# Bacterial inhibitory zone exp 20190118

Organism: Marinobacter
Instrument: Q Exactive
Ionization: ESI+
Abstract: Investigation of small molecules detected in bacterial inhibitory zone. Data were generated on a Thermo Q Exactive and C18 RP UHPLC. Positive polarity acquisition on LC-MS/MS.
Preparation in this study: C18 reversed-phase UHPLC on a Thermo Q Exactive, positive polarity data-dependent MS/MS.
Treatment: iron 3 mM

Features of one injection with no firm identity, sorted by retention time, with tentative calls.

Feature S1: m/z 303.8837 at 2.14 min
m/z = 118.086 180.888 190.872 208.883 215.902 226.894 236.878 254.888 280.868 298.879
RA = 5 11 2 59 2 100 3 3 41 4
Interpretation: Reads as inorganic or metal-containing ion.

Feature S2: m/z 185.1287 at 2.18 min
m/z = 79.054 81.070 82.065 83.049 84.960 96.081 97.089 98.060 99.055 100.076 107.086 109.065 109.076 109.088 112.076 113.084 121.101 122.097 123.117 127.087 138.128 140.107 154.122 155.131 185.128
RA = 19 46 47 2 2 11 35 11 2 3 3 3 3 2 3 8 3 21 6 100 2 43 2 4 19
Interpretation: C9H17N2O2+; most likely C9H16N2O2 as [M+H]+. No structure assigned.
Annotated peaks: 185.128 = C9H17N2O2+ (precursor) | 140.107 = C8H14NO+ (loss of CH3NO) | 127.087 = C6H11N2O+ (loss of C3H6O) | 122.097 = C8H12N+ (loss of CH5NO2) | 98.060 = C5H8NO+ (loss of C4H9NO) | 96.081 = C6H10N+ (loss of C3H7NO2) | 82.065 = C5H8N+ | 81.070 = C6H9+ | 79.054 = C6H7+

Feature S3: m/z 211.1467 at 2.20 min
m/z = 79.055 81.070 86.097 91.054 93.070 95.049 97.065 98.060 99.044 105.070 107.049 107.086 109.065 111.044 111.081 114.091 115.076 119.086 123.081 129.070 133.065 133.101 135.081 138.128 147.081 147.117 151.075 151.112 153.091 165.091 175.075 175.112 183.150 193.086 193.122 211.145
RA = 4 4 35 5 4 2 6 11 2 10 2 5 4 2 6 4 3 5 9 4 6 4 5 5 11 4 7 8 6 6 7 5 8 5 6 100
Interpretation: Small ions: 147.117 C11H15+, 133.101 C10H13+, 129.070 C10H9+, 119.086 C9H11+, 107.086 C8H11+, 105.070 C8H9+, 93.070 C7H9+, 91.054 C7H7+, 81.070 C6H9+, 79.055 C6H7+.

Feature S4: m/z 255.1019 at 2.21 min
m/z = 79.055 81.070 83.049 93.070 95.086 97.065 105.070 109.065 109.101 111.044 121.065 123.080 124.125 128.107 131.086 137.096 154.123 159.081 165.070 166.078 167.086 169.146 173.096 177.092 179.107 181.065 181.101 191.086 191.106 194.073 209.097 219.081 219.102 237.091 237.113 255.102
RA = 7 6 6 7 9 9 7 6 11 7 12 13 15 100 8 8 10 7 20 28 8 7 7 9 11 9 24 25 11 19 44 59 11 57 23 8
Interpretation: Ion formula C16H15O3+; adduct and structure open. Possibly formed in the source.
Annotated peaks: 255.102 = C16H15O3+ (precursor) | 237.091 = C16H13O2+ (loss of H2O) | 219.081 = C16H11O+ (loss of 2 H2O) | 209.097 = C15H13O+ (loss of CH2O2) | 194.073 = C14H10O+• | 191.086 = C15H11+ (loss of CH2O2 + H2O) | 181.101 = C14H13+ (loss of C2H2O3) | 181.065 = C13H9O+ (loss of C3H6O2) | 173.096 = C12H13O+ (loss of C4H2O2) | 167.086 = C13H11+ (loss of C3H4O3) | 166.078 = C13H10+• | 165.070 = C13H9+ (loss of C3H6O3) | 159.081 = C11H11O+ (loss of C5H4O2) | 131.086 = C10H11+ | 121.065 = C8H9O+ | 111.044 = C6H7O2+ | 109.065 = C7H9O+ | 105.070 = C8H9+ | 97.065 = C6H9O+ | 93.070 = C7H9+ | 83.049 = C5H7O+ | 81.070 = C6H9+ | 79.055 = C6H7+

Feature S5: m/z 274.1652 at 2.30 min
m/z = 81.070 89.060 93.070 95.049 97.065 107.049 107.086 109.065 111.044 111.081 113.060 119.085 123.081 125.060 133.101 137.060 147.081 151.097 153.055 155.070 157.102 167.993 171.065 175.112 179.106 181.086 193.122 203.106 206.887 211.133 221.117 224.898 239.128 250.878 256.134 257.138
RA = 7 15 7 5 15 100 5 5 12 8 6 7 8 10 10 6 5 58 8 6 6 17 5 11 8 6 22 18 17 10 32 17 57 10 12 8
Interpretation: C13H24NO5+; most likely C13H20O5 as [M+NH4]+. No structure assigned.
Annotated peaks: 257.138 = C13H21O5+ (loss of NH3) | 239.128 = C13H19O4+ (loss of H2O + NH3) | 221.117 = C13H17O3+ (loss of 2 H2O + NH3) | 211.133 = C12H19O3+ (loss of CH5NO2) | 203.106 = C13H15O2+ (loss of H9NO3) | 193.122 = C12H17O2+ (loss of CH7NO3) | 181.086 = C10H13O3+ (loss of C3H11NO2) | 179.106 = C11H15O2+ (loss of C2H9NO3) | 175.112 = C12H15O+ (loss of CH9NO4) | 171.065 = C8H11O4+ | 157.102 = C12H13+ | 155.070 = C8H11O3+ | 151.097 = C6H15O4+ | 147.081 = C10H11O+ | 137.060 = C8H9O2+ | 133.101 = C10H13+ | 125.060 = C7H9O2+ | 119.085 = C9H11+ | 113.060 = C6H9O2+ | 111.081 = C7H11O+ | 111.044 = C6H7O2+ | 109.065 = C7H9O+ | 107.086 = C8H11+ | 107.049 = C7H7O+ | 97.065 = C6H9O+ | 95.049 = C6H7O+ | 93.070 = C7H9+ | 89.060 = C4H9O2+ | 81.070 = C6H9+

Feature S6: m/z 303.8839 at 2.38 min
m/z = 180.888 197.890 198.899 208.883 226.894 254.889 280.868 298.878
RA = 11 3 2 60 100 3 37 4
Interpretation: Reads as inorganic or metal-containing ion.

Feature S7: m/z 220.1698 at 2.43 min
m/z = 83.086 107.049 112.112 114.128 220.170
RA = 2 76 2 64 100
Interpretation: [M+H]+ of C14H21NO; best candidate, uncertain: 2-[[cyclohexyl(methyl)amino]methyl]phenol, CN(Cc1ccccc1O)C1CCCCC1. Likely class: Benzene and substituted derivatives.
Annotated peaks: 220.170 = C14H22NO+ (precursor) | 114.128 = C7H16N+ | 107.049 = C7H7O+
Chance of each structure for C14H21NO [M+H]+: 2-[[cyclohexyl(methyl)amino]methyl]phenol, CN(Cc1ccccc1O)C1CCCCC1 60% | none of these 40%

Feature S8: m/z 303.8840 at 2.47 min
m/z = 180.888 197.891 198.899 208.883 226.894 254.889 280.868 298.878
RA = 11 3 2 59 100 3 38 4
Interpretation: Reads as inorganic or metal-containing ion.

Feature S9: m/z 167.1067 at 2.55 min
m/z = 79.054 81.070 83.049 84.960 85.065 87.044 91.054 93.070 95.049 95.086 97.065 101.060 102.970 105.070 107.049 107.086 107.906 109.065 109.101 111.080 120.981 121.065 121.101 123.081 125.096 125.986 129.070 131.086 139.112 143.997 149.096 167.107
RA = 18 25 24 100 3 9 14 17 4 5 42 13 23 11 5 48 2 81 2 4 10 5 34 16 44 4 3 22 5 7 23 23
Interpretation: C10H15O2+; most likely C10H14O2 as [M+H]+. No structure assigned.
Annotated peaks: 167.107 = C10H15O2+ (precursor) | 149.096 = C10H13O+ (loss of H2O) | 139.112 = C9H15O+ (loss of CO) | 131.086 = C10H11+ (loss of 2 H2O) | 125.096 = C8H13O+ (loss of C2H2O) | 121.101 = C9H13+ (loss of CH2O2) | 121.065 = C8H9O+ (loss of C2H6O) | 109.065 = C7H9O+ (loss of C3H6O) | 107.086 = C8H11+ (loss of C2H4O2) | 107.049 = C7H7O+ (loss of C3H8O) | 105.070 = C8H9+ (loss of C2H6O2) | 101.060 = C5H9O2+ (loss of C5H6) | 97.065 = C6H9O+ (loss of C4H6O) | 95.086 = C7H11+ (loss of C3H4O2) | 93.070 = C7H9+ (loss of C3H6O2) | 91.054 = C7H7+ (loss of C3H8O2) | 87.044 = C4H7O2+ (loss of C6H8) | 83.049 = C5H7O+ (loss of C5H8O) | 81.070 = C6H9+ (loss of C4H6O2) | 79.054 = C6H7+ (loss of C4H8O2)

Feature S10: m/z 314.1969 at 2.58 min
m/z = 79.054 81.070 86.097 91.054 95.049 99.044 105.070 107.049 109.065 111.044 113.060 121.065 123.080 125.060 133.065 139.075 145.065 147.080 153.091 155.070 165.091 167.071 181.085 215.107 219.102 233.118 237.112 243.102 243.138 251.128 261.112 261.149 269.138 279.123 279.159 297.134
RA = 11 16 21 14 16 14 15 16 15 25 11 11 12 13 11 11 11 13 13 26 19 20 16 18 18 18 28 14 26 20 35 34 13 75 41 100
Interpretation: Ion formula probably C16H28NO5+.
Annotated peaks: 279.159 = C16H23O4+ (loss of H2O + NH3) | 269.138 = C14H21O5+ (loss of C2H7N) | 261.149 = C16H21O3+ (loss of 2 H2O + NH3) | 251.128 = C14H19O4+ (loss of C2H9NO) | 243.138 = C16H19O2+ (loss of H9NO3) | 237.112 = C13H17O4+ (loss of C3H11NO) | 233.118 = C14H17O3+ (loss of C2H11NO2) | 219.102 = C13H15O3+ (loss of C3H13NO2) | 215.107 = C14H15O2+ (loss of C2H13NO3) | 181.085 = C10H13O3+ | 167.071 = C9H11O3+ | 165.091 = C10H13O2+ | 155.070 = C8H11O3+ | 153.091 = C9H13O2+ | 147.080 = C10H11O+ | 145.065 = C10H9O+ | 139.075 = C8H11O2+ | 133.065 = C9H9O+ | 125.060 = C7H9O2+ | 121.065 = C8H9O+ | 113.060 = C6H9O2+ | 111.044 = C6H7O2+ | 109.065 = C7H9O+ | 107.049 = C7H7O+ | 105.070 = C8H9+ | 99.044 = C5H7O2+ | 95.049 = C6H7O+ | 91.054 = C7H7+ | 81.070 = C6H9+ | 79.054 = C6H7+

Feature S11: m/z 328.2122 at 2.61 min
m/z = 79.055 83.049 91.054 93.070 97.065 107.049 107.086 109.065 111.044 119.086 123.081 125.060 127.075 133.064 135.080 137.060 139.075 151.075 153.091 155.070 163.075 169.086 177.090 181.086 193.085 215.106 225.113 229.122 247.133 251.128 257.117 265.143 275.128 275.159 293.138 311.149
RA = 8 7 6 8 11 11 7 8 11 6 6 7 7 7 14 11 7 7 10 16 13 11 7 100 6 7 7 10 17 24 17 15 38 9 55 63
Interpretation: Small ions: 125.060 C7H9O2+, 119.086 C9H11+, 109.065 C7H9O+, 107.086 C8H11+, 107.049 C7H7O+, 93.070 C7H9+, 91.054 C7H7+, 79.055 C6H7+.

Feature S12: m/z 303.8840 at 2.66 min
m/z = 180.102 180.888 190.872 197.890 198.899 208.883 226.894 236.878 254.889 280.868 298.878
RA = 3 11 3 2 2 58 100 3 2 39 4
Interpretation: Reads as inorganic or metal-containing ion.

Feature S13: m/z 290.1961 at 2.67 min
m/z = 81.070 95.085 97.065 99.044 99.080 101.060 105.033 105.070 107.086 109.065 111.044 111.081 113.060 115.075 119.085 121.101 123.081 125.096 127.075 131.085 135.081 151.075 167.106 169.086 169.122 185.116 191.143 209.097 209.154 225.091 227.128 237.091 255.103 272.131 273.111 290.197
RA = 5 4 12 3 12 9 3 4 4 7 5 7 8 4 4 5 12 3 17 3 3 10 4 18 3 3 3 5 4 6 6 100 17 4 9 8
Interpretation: Ion formula probably C14H28NO5+. Some main peaks are unassigned, so the spectrum may be mixed.

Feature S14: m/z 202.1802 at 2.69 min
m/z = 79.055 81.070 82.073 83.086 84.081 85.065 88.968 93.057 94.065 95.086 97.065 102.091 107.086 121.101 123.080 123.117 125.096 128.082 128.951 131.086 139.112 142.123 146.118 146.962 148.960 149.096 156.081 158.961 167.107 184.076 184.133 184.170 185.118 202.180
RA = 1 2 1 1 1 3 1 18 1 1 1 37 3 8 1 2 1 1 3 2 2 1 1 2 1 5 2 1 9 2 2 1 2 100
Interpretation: C11H24NO2+; most likely C11H23NO2 as [M+H]+. No structure assigned.
Annotated peaks: 202.180 = C11H24NO2+ (precursor) | 139.112 = C9H15O+ (loss of C2H9NO) | 123.117 = C9H15+ (loss of C2H9NO2) | 121.101 = C9H13+ (loss of C2H11NO2) | 107.086 = C8H11+ (loss of C3H13NO2) | 102.091 = C5H12NO+ | 85.065 = C5H9O+ | 81.070 = C6H9+
Chance of each structure for C11H23NO2 [M+H]+: 4-Hydroxy-1-(2-hydroxyethyl)-2,2,6,6-tetramethylpiperidine, CC1(C)CC(O)CC(C)(C)N1CCO 19% | none of these 81%

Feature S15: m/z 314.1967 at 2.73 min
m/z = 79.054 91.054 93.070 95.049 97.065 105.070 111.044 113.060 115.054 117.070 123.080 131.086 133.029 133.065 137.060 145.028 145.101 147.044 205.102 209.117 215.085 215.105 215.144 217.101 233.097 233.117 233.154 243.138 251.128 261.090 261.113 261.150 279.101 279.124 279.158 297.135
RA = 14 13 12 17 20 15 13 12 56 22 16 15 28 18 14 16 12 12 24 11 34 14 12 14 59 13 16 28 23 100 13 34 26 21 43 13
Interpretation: C16H28NO5+; most likely C16H24O5 as [M+NH4]+. No structure assigned.
Annotated peaks: 279.158 = C16H23O4+ (loss of H2O + NH3) | 251.128 = C14H19O4+ (loss of C2H9NO) | 243.138 = C16H19O2+ (loss of H9NO3) | 233.154 = C15H21O2+ (loss of CH7NO3) | 233.117 = C14H17O3+ (loss of C2H11NO2) | 215.144 = C15H19O+ (loss of CH9NO4) | 209.117 = C12H17O3+ | 147.044 = C9H7O2+ | 145.101 = C11H13+ | 145.028 = C9H5O2+ | 137.060 = C8H9O2+ | 133.065 = C9H9O+ | 133.029 = C8H5O2+ | 131.086 = C10H11+ | 117.070 = C9H9+ | 115.054 = C9H7+ | 113.060 = C6H9O2+ | 111.044 = C6H7O2+ | 105.070 = C8H9+ | 97.065 = C6H9O+ | 95.049 = C6H7O+ | 93.070 = C7H9+ | 91.054 = C7H7+ | 79.054 = C6H7+

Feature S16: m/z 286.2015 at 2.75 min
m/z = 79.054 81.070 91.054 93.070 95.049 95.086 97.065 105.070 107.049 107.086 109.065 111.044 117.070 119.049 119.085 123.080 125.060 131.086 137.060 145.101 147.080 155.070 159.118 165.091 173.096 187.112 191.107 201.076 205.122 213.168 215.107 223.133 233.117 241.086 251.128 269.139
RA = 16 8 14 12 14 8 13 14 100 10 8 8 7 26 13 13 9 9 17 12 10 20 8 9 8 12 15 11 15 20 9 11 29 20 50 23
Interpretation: Ion formula probably C15H28NO4+.
Annotated peaks: 223.133 = C13H19O3+ (loss of C2H9NO) | 205.122 = C13H17O2+ (loss of C2H11NO2) | 191.107 = C12H15O2+ (loss of C3H13NO2) | 187.112 = C13H15O+ (loss of C2H13NO3) | 173.096 = C12H13O+ | 159.118 = C12H15+ | 155.070 = C8H11O3+ | 147.080 = C10H11O+ | 145.101 = C11H13+ | 137.060 = C8H9O2+ | 131.086 = C10H11+ | 125.060 = C7H9O2+ | 119.085 = C9H11+ | 119.049 = C8H7O+ | 117.070 = C9H9+ | 111.044 = C6H7O2+ | 109.065 = C7H9O+ | 107.086 = C8H11+ | 107.049 = C7H7O+ | 105.070 = C8H9+ | 97.065 = C6H9O+ | 95.086 = C7H11+ | 95.049 = C6H7O+ | 93.070 = C7H9+ | 91.054 = C7H7+ | 81.070 = C6H9+ | 79.054 = C6H7+
